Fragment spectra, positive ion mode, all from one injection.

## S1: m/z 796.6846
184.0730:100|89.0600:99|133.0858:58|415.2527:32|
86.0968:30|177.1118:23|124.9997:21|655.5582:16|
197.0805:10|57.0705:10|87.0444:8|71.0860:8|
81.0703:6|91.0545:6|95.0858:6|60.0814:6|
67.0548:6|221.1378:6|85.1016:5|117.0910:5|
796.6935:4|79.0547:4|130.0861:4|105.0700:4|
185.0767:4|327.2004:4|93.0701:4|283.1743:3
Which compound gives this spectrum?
Small ions: 95.0858 C7H11+, 91.0545 C7H7+, 89.0600 C4H9O2+, 87.0444 C4H7O2+, 86.0968 C5H12N+, 85.1016 C6H13+, 81.0703 C6H9+, 71.0860 C5H11+, 67.0548 C5H7+, 60.0814 C3H10N+, 57.0705 C4H9+. Observed at 261 s.

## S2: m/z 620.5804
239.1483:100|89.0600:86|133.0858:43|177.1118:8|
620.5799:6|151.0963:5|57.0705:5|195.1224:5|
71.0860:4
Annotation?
Small ions: 89.0600 C4H9O2+, 57.0705 C4H9+. Observed at 262 s.

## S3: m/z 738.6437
89.0600:100|133.0858:56|371.2264:36 [C16H35O9+]|177.1118:21|
57.0705:10 [C4H9+]|87.0444:8 [C4H7O2+]|71.0860:8 [C5H11+]|117.0910:7 [C6H13O2+]|
283.1744:6 [C12H27O7+]|738.6405:5 [precursor]|85.1016:5 [C6H13+]|221.1378:5|
73.0653:5 [C4H9O+]|327.2005:4 [C14H31O8+]|130.0862:4|239.1483:4|
184.0730:3
Best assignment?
Ion formula probably C41H88NO9+. Observed at 265 s.
Possible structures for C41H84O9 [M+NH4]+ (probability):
CCCCCCCCCCCCCCCCCCCCCCCCCOCCOCCOCCOCCOCCOCCOCCOCCO (in silico) (16%)
none of these (84%)

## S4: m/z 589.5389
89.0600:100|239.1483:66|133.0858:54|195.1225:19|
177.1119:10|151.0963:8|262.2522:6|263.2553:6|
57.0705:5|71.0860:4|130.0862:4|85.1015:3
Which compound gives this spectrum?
Small ions: 89.0600 C4H9O2+, 57.0705 C4H9+. Observed at 266 s.

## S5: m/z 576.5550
195.1224:100 [C8H19O5+]|89.0600:62|133.0858:25|177.1118:6|
151.0963:5 [C6H15O4+]|57.0705:4 [C4H9+]|107.0704:4 [C4H11O3+]|377.3251:4 [C21H45O5+]|
71.0860:3
What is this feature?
Ion formula probably C34H74NO5+. Observed at 268 s.
Possible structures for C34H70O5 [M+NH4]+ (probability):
CCCCCCCCCCCCCCCCCCCCCCCCCCOCCOCCOCCOCCO (in silico) (19%)
none of these (81%)

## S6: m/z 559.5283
195.1225:100 [C8H19O5+]|89.0601:94|133.0858:37|151.0964:16 [C6H15O4+]|
177.1121:8|107.0705:8 [C4H11O3+]|57.0705:6 [C4H9+]|71.0860:5 [C5H11+]|
130.0864:4
What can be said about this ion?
Ion formula probably C34H71O5+. Observed at 270 s.
Possible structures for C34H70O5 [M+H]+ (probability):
CCCCCCCCCCCCCCCCCCCCCCCCCCOCCOCCOCCOCCO (in silico) (17%)
none of these (83%)

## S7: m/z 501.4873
151.0963:100 [C6H15O4+]|89.0601:76|107.0703:16 [C4H11O3+]|133.0858:12|
57.0705:5 [C4H9+]|69.0703:4|83.0858:3|97.1014:3
What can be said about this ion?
Ion formula probably C31H65O4+. Class: Organooxygen compounds. Observed at 270 s.

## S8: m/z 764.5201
623.5020:100|91.0545:43 [C7H7+]|67.0548:33 [C5H7+]|57.0705:29 [C4H9+]|
95.0858:26 [C7H11+]|81.0703:26 [C6H9+]|79.0547:26 [C6H7+]|93.0702:19 [C7H9+]|
105.0701:19 [C8H9+]|184.0731:18 [C5H15NO4P+]|71.0860:18 [C5H11+]|117.0699:14 [C9H9+]|
131.0854:13 [C10H11+]|109.1013:11 [C8H13+]|119.0855:11 [C9H11+]|55.0549:10 [C4H7+]|
85.1016:10 [C6H13+]|69.0704:9 [C5H9+]|83.0859:8 [C6H11+]|129.0698:7 [C10H9+]|
313.2729:7 [C19H37O3+]|86.0968:6 [C5H12N+]|95.0494:6 [C6H7O+]|107.0857:6 [C8H11+]|
145.1011:6 [C11H13+]|124.9997:5 [C2H6O4P+]|133.1011:4|185.0766:4
What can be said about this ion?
Ion formula C43H75NO8P+; adduct and structure open. Class: Glycerophospholipids. Observed at 271 s.

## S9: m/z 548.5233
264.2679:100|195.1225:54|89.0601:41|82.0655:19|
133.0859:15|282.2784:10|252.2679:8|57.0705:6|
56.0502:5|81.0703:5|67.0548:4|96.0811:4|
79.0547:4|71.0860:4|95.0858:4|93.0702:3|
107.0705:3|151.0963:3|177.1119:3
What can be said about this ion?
Small ions: 89.0601 C4H9O2+, 82.0655 C5H8N+, 57.0705 C4H9+. Observed at 272 s.

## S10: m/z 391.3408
89.0601:100|195.1226:85 [C8H19O5+]|133.0859:43|184.0731:19|
149.0231:14|177.1118:9|107.0705:8 [C4H11O3+]|151.0963:8 [C6H15O4+]|
57.0706:7 [C4H9+]|262.2518:7|86.0970:6|71.0861:5 [C5H11+]|
124.9998:4|130.0864:4
What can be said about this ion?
Likely 2-[2-[2-(2-tetradecoxyethoxy)ethoxy]ethoxy]ethanol, CCCCCCCCCCCCCCOCCOCCOCCOCCO or a close isomer (C22H46O5, [M+H]+). Class: Organooxygen compounds. Observed at 272 s.
Possible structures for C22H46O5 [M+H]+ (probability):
2-[2-[2-(2-tetradecoxyethoxy)ethoxy]ethoxy]ethanol, CCCCCCCCCCCCCCOCCOCCOCCOCCO (71%)
none of these (29%)

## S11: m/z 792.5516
651.5330:100|184.0730:43 [C5H15NO4P+]|91.0545:36 [C7H7+]|67.0548:27 [C5H7+]|
57.0705:25 [C4H9+]|79.0547:24 [C6H7+]|81.0703:22 [C6H9+]|95.0858:21 [C7H11+]|
93.0702:18 [C7H9+]|71.0860:15 [C5H11+]|105.0701:15 [C8H9+]|86.0968:14 [C5H12N+]|
117.0699:12 [C9H9+]|131.0854:12 [C10H11+]|124.9998:10 [C2H6O4P+]|119.0855:9 [C9H11+]|
85.1015:9 [C6H13+]|69.0704:8 [C5H9+]|55.0549:8 [C4H7+]|109.1013:8 [C8H13+]|
129.0698:6 [C10H9+]|95.0494:6 [C6H7O+]|83.0859:6 [C6H11+]|145.1010:6 [C11H13+]|
107.0856:5 [C8H11+]|341.3040:5 [C21H41O3+]|97.1014:5 [C7H13+]|133.1011:4
Identity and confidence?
Ion formula probably C45H79NO8P+. Class: Glycerophospholipids. Observed at 273 s.

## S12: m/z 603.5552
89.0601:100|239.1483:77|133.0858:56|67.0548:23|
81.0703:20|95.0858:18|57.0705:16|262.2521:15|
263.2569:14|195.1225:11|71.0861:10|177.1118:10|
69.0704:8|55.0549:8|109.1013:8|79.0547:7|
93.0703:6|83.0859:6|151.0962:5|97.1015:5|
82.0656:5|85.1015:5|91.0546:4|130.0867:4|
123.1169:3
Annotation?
Small ions: 109.1013 C8H13+, 97.1015 C7H13+, 95.0858 C7H11+, 93.0703 C7H9+, 89.0601 C4H9O2+, 83.0859 C6H11+, 81.0703 C6H9+, 79.0547 C6H7+, 71.0861 C5H11+, 69.0704 C5H9+, 67.0548 C5H7+, 57.0705 C4H9+, 55.0549 C4H7+. Observed at 276 s.

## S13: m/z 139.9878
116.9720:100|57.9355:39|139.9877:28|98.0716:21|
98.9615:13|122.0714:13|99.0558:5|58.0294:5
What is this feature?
Reads as inorganic or metal-containing ion. A better scan would help confirm this. Observed at 277 s.

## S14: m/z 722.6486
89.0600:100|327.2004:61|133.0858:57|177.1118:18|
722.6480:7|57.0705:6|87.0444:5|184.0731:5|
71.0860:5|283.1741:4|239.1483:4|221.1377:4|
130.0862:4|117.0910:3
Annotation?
Small ions: 89.0600 C4H9O2+, 87.0444 C4H7O2+, 57.0705 C4H9+. Observed at 277 s.

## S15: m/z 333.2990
89.0601:100|151.0963:67 [C6H15O4+]|57.0706:16 [C4H9+]|133.0859:13|
71.0861:12 [C5H11+]|85.1016:6 [C6H13+]|130.0861:6|107.0704:4
Best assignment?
[M+H]+ of C19H40O4; a weak lead is 2-[2-(2-tridecoxyethoxy)ethoxy]ethanol, CCCCCCCCCCCCCOCCOCCOCCO or something close to it. Observed at 279 s.
Possible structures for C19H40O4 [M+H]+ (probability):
2-[2-(2-tridecoxyethoxy)ethoxy]ethanol, CCCCCCCCCCCCCOCCOCCOCCO (64%)
2-[2-[2-(11-methyldodecoxy)ethoxy]ethoxy]ethanol, CC(C)CCCCCCCCCCOCCOCCOCCO (4%)
none of these (32%)

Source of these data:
Mass spectrometer: q-exactive plus
Sample metadata: run type: pooled QC
Dataset: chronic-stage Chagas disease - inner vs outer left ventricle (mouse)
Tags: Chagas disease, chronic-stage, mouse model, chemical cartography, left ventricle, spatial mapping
